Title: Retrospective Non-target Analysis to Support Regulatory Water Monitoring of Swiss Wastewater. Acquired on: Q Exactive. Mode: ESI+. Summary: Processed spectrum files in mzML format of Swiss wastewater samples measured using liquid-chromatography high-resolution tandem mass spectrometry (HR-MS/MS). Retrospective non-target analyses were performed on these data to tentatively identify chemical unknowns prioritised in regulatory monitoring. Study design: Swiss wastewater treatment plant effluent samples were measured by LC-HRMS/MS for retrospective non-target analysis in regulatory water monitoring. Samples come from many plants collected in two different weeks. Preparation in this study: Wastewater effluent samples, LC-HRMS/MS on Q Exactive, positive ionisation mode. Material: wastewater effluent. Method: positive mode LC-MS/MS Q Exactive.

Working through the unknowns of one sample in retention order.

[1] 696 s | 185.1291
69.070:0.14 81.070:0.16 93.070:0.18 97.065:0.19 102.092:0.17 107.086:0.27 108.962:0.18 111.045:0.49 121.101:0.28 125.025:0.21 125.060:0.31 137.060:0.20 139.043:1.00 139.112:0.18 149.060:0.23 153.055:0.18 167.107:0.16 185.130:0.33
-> Ion formula probably C9H17N2O2+. A better scan would help confirm this.

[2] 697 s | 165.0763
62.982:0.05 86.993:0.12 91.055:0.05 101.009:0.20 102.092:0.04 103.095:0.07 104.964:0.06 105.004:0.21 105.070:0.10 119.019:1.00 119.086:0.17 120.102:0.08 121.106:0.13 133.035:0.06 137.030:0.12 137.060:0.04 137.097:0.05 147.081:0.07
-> Ion formula probably C6H13O5+. The call may need more than this one scan. Much of the strong signal is not assigned to this ion.

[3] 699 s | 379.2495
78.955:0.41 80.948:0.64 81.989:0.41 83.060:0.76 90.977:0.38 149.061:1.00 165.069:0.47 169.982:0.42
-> Ion formula C22H35O5+; adduct and structure open. A better scan would help confirm this.

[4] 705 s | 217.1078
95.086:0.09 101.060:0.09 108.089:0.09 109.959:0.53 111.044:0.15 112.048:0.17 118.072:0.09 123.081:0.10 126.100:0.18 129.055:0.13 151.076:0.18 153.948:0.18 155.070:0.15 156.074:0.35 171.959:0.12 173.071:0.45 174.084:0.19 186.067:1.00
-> Ion formula probably C10H17O5+. The call may need more than this one scan. Much of the strong signal is not assigned to this ion.

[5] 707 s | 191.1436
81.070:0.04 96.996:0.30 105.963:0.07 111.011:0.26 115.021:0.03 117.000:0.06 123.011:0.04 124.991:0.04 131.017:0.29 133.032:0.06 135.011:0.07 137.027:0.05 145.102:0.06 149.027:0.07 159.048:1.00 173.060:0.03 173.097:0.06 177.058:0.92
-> Ion formula probably C13H19O+. Much of the strong signal is not assigned to this ion.

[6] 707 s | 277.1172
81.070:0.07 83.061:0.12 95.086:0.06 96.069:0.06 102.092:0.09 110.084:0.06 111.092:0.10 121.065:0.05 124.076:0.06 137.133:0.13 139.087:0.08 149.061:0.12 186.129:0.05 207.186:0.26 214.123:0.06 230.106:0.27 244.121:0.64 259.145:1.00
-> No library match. Formula: undetermined. By mass alone: 139.087 C7H11N2O+, 124.076 C7H10NO+, 121.065 C8H9O+, 111.092 C6H11N2+, 102.092 C5H12NO+, 95.086 C7H11+, 83.061 C4H7N2+, 81.070 C6H9+.

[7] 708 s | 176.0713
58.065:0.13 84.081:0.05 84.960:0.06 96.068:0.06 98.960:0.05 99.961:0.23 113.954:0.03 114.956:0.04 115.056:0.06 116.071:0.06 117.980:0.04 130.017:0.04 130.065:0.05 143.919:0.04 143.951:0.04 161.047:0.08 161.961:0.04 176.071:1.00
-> Ion formula probably C10H10NO2+. The call may need more than this one scan.

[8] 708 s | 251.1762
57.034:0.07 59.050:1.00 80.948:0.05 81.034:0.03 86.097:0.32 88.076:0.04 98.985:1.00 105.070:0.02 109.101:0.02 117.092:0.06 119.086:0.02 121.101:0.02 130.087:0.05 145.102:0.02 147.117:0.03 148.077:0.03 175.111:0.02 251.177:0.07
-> Ion formula probably C14H23N2O2+.
Annotated peaks: 251.177 precursor | 130.087 C6H12NO2+ (loss of C8H11N) | 117.092 C6H13O2+ (loss of C8H10N2) | 88.076 C4H10NO+ (loss of C10H13NO) | 86.097 C5H12N+ (loss of C9H11NO2) | 59.050 C3H7O+ (loss of C11H16N2O) | 57.034 C3H5O+ (loss of C11H18N2O)

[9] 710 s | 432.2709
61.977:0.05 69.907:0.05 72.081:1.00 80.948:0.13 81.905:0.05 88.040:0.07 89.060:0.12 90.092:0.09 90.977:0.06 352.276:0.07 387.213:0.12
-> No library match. Formula candidates: C22H43NO3PS+ (score 0.10, explains 66%). Precursor loses C2H7N to 387.213. By mass alone: 90.092 C4H12NO+, 89.060 C4H9O2+, 88.040 C3H6NO2+, 72.081 C4H10N+.

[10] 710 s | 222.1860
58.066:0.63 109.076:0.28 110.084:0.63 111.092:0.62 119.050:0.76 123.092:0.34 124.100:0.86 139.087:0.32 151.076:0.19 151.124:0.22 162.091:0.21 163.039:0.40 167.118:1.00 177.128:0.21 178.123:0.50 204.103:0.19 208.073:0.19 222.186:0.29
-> C14H24NO+; most likely C14H23NO as [M+H]+. No structure assigned.

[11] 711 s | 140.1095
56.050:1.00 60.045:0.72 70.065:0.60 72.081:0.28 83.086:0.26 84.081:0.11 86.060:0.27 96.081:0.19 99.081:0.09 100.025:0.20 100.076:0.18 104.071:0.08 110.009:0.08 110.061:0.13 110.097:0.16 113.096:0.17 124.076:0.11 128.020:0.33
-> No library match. Formula: undetermined. By mass alone: 110.061 C6H8NO+.

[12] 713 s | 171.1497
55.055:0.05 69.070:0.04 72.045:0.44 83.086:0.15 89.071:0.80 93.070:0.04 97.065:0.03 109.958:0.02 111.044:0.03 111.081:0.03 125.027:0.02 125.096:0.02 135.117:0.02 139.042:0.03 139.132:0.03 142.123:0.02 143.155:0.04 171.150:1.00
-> Tentatively 3-Cyclohexyl-1,1-dimethylurea, CN(C)C(=O)NC1CCCCC1 (C9H18N2O, [M+H]+).
Annotated peaks: 171.150 precursor | 143.155 C8H19N2+ (loss of CO) | 93.070 C7H9+ (loss of C2H10N2O) | 89.071 C3H9N2O+ (loss of C6H10) | 83.086 C6H11+ (loss of C3H8N2O) | 72.045 C3H6NO+ (loss of C6H13N) | 69.070 C5H9+ (loss of C4H10N2O) | 55.055 C4H7+ (loss of C5H12N2O)
Ranked candidates for C9H18N2O [M+H]+: 64% 3-Cyclohexyl-1,1-dimethylurea, CN(C)C(=O)NC1CCCCC1 | 36% not listed

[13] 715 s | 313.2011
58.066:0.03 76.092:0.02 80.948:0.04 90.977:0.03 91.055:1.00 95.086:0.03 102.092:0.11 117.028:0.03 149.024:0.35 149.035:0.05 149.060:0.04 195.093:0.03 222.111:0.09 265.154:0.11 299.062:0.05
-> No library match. Formula: undetermined. By mass alone: 102.092 C5H12NO+, 91.055 C7H7+.

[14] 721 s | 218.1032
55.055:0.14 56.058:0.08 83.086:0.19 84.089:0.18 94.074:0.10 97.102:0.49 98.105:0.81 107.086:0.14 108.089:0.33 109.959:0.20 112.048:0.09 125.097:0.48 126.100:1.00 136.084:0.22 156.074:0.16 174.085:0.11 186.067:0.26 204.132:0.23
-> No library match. Formula: undetermined. By mass alone: 83.086 C6H11+, 55.055 C4H7+.

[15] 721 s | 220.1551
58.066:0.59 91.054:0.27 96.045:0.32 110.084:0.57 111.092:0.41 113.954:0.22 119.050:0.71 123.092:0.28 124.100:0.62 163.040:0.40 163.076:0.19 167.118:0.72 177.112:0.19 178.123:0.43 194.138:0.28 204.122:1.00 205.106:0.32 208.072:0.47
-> Ion formula probably C10H22NO4+. A better scan would help confirm this. Much of the strong signal is not assigned to this ion.
